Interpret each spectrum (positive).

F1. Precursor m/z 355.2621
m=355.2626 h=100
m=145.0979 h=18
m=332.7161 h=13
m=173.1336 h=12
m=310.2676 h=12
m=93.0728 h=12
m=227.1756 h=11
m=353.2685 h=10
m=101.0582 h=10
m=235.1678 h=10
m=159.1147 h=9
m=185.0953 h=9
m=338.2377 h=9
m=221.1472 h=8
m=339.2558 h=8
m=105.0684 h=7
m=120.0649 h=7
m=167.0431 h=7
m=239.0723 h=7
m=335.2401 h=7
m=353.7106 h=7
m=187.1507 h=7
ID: Best ion formula, uncertain: C24H35O2+. May be an in-source fragment. Retention 315 s.

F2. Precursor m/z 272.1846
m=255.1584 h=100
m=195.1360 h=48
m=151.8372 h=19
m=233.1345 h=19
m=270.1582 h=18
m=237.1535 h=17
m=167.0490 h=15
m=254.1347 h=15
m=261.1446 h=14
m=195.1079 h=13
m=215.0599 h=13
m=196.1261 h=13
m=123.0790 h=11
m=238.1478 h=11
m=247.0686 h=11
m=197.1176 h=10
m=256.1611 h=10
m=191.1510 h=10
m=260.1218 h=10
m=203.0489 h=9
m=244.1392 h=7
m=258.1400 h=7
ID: Best ion formula, uncertain: C14H26NO4+. Retention 316 s.

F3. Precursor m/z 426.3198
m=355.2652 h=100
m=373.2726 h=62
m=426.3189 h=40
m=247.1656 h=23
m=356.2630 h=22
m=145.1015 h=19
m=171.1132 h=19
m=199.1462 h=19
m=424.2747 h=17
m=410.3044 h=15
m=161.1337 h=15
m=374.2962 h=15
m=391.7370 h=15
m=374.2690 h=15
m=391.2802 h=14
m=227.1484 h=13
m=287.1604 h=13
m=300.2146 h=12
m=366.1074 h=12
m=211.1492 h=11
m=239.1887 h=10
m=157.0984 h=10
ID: The ion is C24H44NO5+. Retention 318 s.

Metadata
Sample origin: Mus musculus
Acquired on: maXis
Study: CalTech murine model autism study
Accession: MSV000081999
